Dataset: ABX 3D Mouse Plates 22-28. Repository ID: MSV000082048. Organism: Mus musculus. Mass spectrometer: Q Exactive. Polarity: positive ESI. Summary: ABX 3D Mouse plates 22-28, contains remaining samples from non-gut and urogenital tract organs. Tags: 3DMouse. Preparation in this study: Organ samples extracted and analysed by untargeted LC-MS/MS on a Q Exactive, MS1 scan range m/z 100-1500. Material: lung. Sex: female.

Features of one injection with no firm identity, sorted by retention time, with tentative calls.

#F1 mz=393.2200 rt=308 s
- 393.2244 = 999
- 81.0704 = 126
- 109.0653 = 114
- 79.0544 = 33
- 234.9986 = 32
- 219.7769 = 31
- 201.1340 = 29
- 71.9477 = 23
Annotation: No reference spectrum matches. Formula: undetermined. Low-mass fragments fit 109.0653 C7H9O+, 81.0704 C6H9+, 79.0544 C6H7+.

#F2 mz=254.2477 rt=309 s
- 254.2477 = 999 [C16H32NO+ precursor]
- 100.0756 = 301 [C5H10NO+ (loss of C11H22)]
- 208.1696 = 247
- 83.0857 = 58 [C6H11+ (loss of C10H21NO)]
- 86.0603 = 57 [C4H8NO+ (loss of C12H24)]
- 69.0703 = 50 [C5H9+ (loss of C11H23NO)]
- 81.0699 = 49 [C6H9+ (loss of C10H23NO)]
- 124.0756 = 40
- 95.0858 = 37 [C7H11+ (loss of C9H21NO)]
- 67.0548 = 34 [C5H7+ (loss of C11H25NO)]
- 84.9600 = 34
- 111.0804 = 25 [C7H11O+ (loss of C9H21N)]
- 83.0320 = 24
- 55.0183 = 21 [C3H3O+ (loss of C13H29N)]
- 57.0342 = 20 [C3H5O+ (loss of C13H27N)]
Annotation: Tentative composition C16H32NO+. A better scan would help confirm this.

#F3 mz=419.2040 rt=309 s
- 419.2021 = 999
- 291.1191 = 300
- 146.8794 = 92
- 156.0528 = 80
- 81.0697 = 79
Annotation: Tentative composition C21H32NaO7+.

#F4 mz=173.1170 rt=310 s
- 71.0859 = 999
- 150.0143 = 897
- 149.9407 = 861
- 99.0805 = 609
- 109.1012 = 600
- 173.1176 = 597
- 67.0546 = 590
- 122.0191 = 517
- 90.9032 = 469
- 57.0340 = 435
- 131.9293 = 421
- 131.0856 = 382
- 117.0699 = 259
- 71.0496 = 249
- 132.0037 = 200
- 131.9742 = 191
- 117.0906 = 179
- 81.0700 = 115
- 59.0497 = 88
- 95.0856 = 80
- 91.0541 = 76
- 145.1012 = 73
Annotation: Tentative composition C9H17O3+.

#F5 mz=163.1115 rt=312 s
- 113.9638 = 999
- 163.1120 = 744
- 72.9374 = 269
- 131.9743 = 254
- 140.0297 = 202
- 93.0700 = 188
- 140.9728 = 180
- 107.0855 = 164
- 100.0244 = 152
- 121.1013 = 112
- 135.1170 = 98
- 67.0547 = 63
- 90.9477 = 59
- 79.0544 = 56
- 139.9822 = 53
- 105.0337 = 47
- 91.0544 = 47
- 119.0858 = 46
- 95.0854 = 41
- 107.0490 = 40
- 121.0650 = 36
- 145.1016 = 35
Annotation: Tentative composition C11H15O+. Much of the strong signal is not assigned to this ion.

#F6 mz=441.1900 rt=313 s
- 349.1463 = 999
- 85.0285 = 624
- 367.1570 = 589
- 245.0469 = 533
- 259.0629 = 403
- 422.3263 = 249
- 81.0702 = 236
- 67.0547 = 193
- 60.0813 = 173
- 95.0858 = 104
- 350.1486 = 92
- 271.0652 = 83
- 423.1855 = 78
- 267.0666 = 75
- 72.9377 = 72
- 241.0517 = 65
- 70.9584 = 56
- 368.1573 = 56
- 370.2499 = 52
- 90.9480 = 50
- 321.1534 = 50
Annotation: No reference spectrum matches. Formula: undetermined. Low-mass fragments fit 95.0858 C7H11+, 85.0285 C4H5O2+, 81.0702 C6H9+, 67.0547 C5H7+, 60.0813 C3H10N+. Possible markers: 85.0285 (the acylcarnitine marker).

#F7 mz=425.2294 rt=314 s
- 425.2301 = 999 [C21H38KO6+ precursor]
- 229.0749 = 551
- 71.0859 = 358 [C5H11+]
- 165.1274 = 306 [C11H17O+]
- 99.0807 = 267 [C6H11O+]
- 269.1070 = 252
- 315.1948 = 146
- 351.1852 = 143
- 247.0862 = 139
- 105.0696 = 138 [C8H9+]
- 217.1224 = 114 [C14H17O2+]
- 369.1932 = 111
- 219.1379 = 109 [C14H19O2+]
- 147.0803 = 95 [C10H11O+]
- 133.0651 = 88 [C9H9O+]
- 167.1068 = 87 [C10H15O2+]
- 107.0493 = 82 [C7H7O+]
- 67.0546 = 79 [C5H7+]
- 375.7604 = 78
- 243.0900 = 77
- 91.0541 = 73 [C7H7+]
- 407.2476 = 72
Annotation: Tentative composition C21H38KO6+. This ion alone may not settle the call.

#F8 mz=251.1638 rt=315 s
- 251.1642 = 999 [C15H23O3+ precursor]
- 98.9841 = 684
- 93.0699 = 525 [C7H9+ (loss of C8H14O3)]
- 81.0702 = 521 [C6H9+ (loss of C9H14O3)]
- 159.1168 = 516 [C12H15+ (loss of C3H8O3)]
- 67.0546 = 493 [C5H7+ (loss of C10H16O3)]
- 95.0856 = 316 [C7H11+ (loss of C8H12O3)]
- 107.0855 = 259 [C8H11+ (loss of C7H12O3)]
- 131.0859 = 254 [C10H11+ (loss of C5H12O3)]
- 149.1327 = 221 [C11H17+ (loss of C4H6O3)]
- 79.0546 = 220 [C6H7+ (loss of C9H16O3)]
- 117.0701 = 204 [C9H9+ (loss of C6H14O3)]
- 133.1012 = 203 [C10H13+ (loss of C5H10O3)]
- 177.1277 = 203 [C12H17O+ (loss of C3H6O2)]
- 135.1167 = 192 [C10H15+ (loss of C5H8O3)]
- 191.1437 = 188 [C13H19O+ (loss of C2H4O2)]
- 233.1537 = 183 [C15H21O2+ (loss of H2O)]
- 91.0543 = 181 [C7H7+ (loss of C8H16O3)]
- 173.1325 = 167 [C13H17+ (loss of C2H6O3)]
- 153.0917 = 132 [C9H13O2+ (loss of C6H10O)]
- 119.0856 = 80 [C9H11+ (loss of C6H12O3)]
- 95.0490 = 74 [C6H7O+ (loss of C9H16O2)]
Annotation: Ion formula C15H23O3+; adduct and structure open.

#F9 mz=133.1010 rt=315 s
- 105.0700 = 999 [C8H9+ (loss of C2H4)]
- 133.1012 = 903 [C10H13+ precursor]
- 91.0543 = 795 [C7H7+ (loss of C3H6)]
- 89.0022 = 222
- 115.9642 = 168
- 74.9380 = 132
- 72.9372 = 98
- 98.0076 = 62
- 92.9000 = 59
- 64.9278 = 53
- 67.0547 = 53 [C5H7+ (loss of C5H6)]
- 79.0545 = 52 [C6H7+ (loss of C4H6)]
- 123.9642 = 44
- 90.0008 = 42
- 92.0575 = 41
- 131.0856 = 39
- 106.0735 = 35
- 117.9595 = 29
- 118.9675 = 27
- 86.9677 = 27
- 55.0549 = 26
- 59.9307 = 26
Annotation: Likely formula C10H14O ([M+H-H2O]+, ion C10H13+). A better scan would help confirm this.
Structure candidates for C10H14O [M+H-H2O]+, most likely first: 4-tert-Butylphenol, CC(C)(C)c1ccc(O)cc1 (0.12); p-Cymen-8-ol, Cc1ccc(C(C)(C)O)cc1 (0.04); Cuminyl alcohol, CC(C)c1ccc(CO)cc1 (0.03); other (0.81)

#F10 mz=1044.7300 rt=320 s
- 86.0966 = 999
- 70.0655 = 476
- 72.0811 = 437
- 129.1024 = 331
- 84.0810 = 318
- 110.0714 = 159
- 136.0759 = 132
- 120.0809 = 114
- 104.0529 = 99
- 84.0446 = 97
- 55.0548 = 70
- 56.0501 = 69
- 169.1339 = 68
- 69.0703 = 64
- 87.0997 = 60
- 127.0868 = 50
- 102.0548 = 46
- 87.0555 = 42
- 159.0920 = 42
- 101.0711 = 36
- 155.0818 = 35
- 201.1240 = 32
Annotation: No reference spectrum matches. Formula: undetermined. Low-mass fragments fit 169.1339 C9H17N2O+, 136.0759 C8H10NO+, 129.1024 C6H13N2O+, 127.0868 C6H11N2O+, 120.0809 C8H10N+, 110.0714 C5H8N3+, 86.0966 C5H12N+, 84.0810 C5H10N+, 84.0446 C4H6NO+, 72.0811 C4H10N+, 70.0655 C4H8N+, 69.0703 C5H9+, 56.0501 C3H6N+, 55.0548 C4H7+. Possible markers: 110.0714 (histidine immonium), 86.0966 (leucine or isoleucine immonium), 84.0810 (lysine or pipecolate immonium).

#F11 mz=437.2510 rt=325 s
- 437.2507 = 999 [C22H38NaO7+ precursor]
- 405.2245 = 139 [C21H34NaO6+ (loss of CH4O)]
- 333.8113 = 25
- 371.8438 = 24
Annotation: Tentative composition C22H38NaO7+.

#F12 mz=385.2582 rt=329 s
- 293.2110 = 999 [C18H29O3+ (loss of C3H8O3)]
- 367.2488 = 203 [C21H35O5+ (loss of H2O)]
- 294.2149 = 130
- 125.0963 = 82 [C8H13O+]
- 97.1012 = 65 [C7H13+]
- 71.0857 = 41 [C5H11+]
- 275.2000 = 35
- 99.0803 = 33
- 55.0547 = 33
- 81.0702 = 32
- 67.0546 = 29
- 95.0494 = 26
- 107.0851 = 25
- 91.0545 = 25
- 133.1006 = 21
- 69.0701 = 21
- 83.0859 = 21
- 95.0855 = 20
Annotation: Tentatively the lipid MG 18:3;O2 (C21H36O6, [M+H]+).

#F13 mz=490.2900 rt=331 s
- 146.9819 = 999 [C2H5NaO4P+]
- 285.2418 = 456 [C17H33O3+]
- 86.0966 = 434 [C5H12N+]
- 431.2187 = 319 [C19H37NaO7P+ (loss of C3H9N)]
- 490.2920 = 119 [C22H46NNaO7P+ precursor]
- 57.0705 = 81 [C4H9+]
- 104.1071 = 73 [C5H14NO+]
- 193.0389 = 71
- 319.0208 = 68
- 123.9990 = 66
- 113.9190 = 64
- 65.9492 = 53
Annotation: Tentatively the lipid LPC 14:0 (C22H46NO7P, [M+Na]+).

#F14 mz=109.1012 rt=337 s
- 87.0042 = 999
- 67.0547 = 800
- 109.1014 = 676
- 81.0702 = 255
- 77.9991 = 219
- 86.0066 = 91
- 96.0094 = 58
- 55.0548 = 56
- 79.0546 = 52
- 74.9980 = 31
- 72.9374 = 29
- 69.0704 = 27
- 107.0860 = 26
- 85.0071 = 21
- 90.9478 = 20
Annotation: Ion formula C8H13+; adduct and structure open.

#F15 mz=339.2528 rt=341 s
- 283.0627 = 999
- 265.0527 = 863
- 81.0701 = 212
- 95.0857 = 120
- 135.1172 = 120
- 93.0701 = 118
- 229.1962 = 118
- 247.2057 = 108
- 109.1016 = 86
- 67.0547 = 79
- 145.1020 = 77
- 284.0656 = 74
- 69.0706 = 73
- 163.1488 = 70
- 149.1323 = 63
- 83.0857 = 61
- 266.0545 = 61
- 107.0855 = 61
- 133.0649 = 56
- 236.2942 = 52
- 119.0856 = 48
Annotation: Ion formula C20H35O4+; adduct and structure open. Much of the strong signal is not assigned to this ion.

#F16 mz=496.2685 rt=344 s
- 184.0735 = 999 [C5H15NO4P+]
- 311.2579 = 432 [C19H35O3+ (loss of C3H8NO6P)]
- 185.0771 = 285
- 88.0394 = 255 [C3H6NO2+]
- 106.0500 = 189 [C3H8NO3+]
- 155.0107 = 140 [C3H8O5P+]
- 86.0966 = 133 [C5H12N+]
- 186.0778 = 94
- 98.9840 = 63 [H4O4P+]
- 237.2219 = 58 [C16H29O+]
- 83.0859 = 54 [C6H11+]
- 125.0000 = 54 [C2H6O4P+]
- 81.0702 = 52 [C6H9+]
- 95.0857 = 51 [C7H11+]
- 69.0703 = 46 [C5H9+]
- 312.2606 = 44
- 135.1169 = 42 [C10H15+]
- 104.1073 = 42 [C5H14NO+]
- 173.0218 = 40
- 121.1014 = 34
- 60.0448 = 32
Annotation: Tentatively the lipid LPS 16:1 (C22H42NO9P, [M+H]+).

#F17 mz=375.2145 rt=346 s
- 375.2148 = 999 [C20H32NaO5+ precursor]
- 129.0550 = 112 [C6H9O3+]
- 67.0549 = 42 [C5H7+]
- 93.0701 = 34 [C7H9+]
- 91.0546 = 30 [C7H7+]
- 79.0546 = 29 [C6H7+]
- 135.1462 = 28
- 181.0810 = 26
- 133.1024 = 24
- 81.0700 = 23 [C6H9+]
- 95.0858 = 23 [C7H11+]
Annotation: Tentative composition C20H32NaO5+.

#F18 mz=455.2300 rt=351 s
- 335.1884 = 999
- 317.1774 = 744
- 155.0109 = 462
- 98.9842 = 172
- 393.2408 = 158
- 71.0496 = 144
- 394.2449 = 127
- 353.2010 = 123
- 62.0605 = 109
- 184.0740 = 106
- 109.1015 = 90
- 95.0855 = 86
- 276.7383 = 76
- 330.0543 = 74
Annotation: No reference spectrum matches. Tentative formulas, best first: C27H32N2NaO3+ (score 0.15, explains 79%). Low-mass fragments fit 109.1015 C8H13+, 95.0855 C7H11+, 71.0496 C4H7O+, 62.0605 C2H8NO+.

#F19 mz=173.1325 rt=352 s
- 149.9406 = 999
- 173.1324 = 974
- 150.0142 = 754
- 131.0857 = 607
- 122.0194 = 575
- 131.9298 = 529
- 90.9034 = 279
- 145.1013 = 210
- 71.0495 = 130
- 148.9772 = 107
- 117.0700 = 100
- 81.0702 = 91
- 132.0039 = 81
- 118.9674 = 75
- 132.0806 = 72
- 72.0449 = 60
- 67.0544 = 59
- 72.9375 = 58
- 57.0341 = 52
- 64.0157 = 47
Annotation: Tentative composition C13H17+. Much of the strong signal is not assigned to this ion.

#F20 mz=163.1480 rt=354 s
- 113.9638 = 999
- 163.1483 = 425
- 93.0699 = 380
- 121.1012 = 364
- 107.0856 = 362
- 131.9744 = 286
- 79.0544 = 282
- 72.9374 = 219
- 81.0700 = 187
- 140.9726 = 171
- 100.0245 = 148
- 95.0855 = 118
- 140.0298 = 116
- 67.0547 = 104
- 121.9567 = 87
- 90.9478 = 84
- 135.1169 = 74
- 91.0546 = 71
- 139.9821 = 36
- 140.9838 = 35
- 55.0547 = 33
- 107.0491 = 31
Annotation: Tentative composition C12H19+.

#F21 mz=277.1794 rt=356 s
- 93.0700 = 999 [C7H9+ (loss of C10H16O3)]
- 135.1168 = 651 [C10H15+ (loss of C7H10O3)]
- 121.1012 = 606 [C9H13+ (loss of C8H12O3)]
- 125.0600 = 599 [C7H9O2+ (loss of C10H16O)]
- 107.0856 = 558 [C8H11+ (loss of C9H14O3)]
- 79.0544 = 499 [C6H7+ (loss of C11H18O3)]
- 81.0701 = 416 [C6H9+ (loss of C11H16O3)]
- 149.1327 = 365 [C11H17+ (loss of C6H8O3)]
- 95.0857 = 308 [C7H11+ (loss of C10H14O3)]
- 153.0547 = 292 [C8H9O3+ (loss of C9H16)]
- 133.1011 = 248 [C10H13+ (loss of C7H12O3)]
- 67.0546 = 239 [C5H7+]
- 119.0857 = 235 [C9H11+ (loss of C8H14O3)]
- 147.1170 = 201 [C11H15+ (loss of C6H10O3)]
- 137.0603 = 200 [C8H9O2+ (loss of C9H16O)]
- 105.0699 = 184 [C8H9+ (loss of C9H16O3)]
- 109.1011 = 157 [C8H13+ (loss of C9H12O3)]
- 111.0441 = 147 [C6H7O2+ (loss of C11H18O)]
- 55.0548 = 140 [C4H7+]
- 69.0702 = 134 [C5H9+]
- 91.0543 = 129 [C7H7+ (loss of C10H18O3)]
- 163.1479 = 121 [C12H19+ (loss of C5H6O3)]
Annotation: Ion formula C17H25O3+; adduct and structure open. A better scan would help confirm this.

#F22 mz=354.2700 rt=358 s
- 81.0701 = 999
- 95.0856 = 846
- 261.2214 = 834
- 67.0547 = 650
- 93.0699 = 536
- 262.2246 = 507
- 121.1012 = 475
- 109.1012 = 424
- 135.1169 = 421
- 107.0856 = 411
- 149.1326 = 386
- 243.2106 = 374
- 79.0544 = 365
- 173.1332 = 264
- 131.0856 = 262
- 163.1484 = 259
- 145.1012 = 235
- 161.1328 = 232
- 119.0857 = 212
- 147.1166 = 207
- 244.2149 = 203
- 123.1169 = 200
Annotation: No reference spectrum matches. Formula: undetermined. Low-mass fragments fit 149.1326 C11H17+, 147.1166 C11H15+, 145.1012 C11H13+, 135.1169 C10H15+, 131.0856 C10H11+, 123.1169 C9H15+, 121.1012 C9H13+, 119.0857 C9H11+, 109.1012 C8H13+, 107.0856 C8H11+, 95.0856 C7H11+, 93.0699 C7H9+, 81.0701 C6H9+, 79.0544 C6H7+, 67.0547 C5H7+.
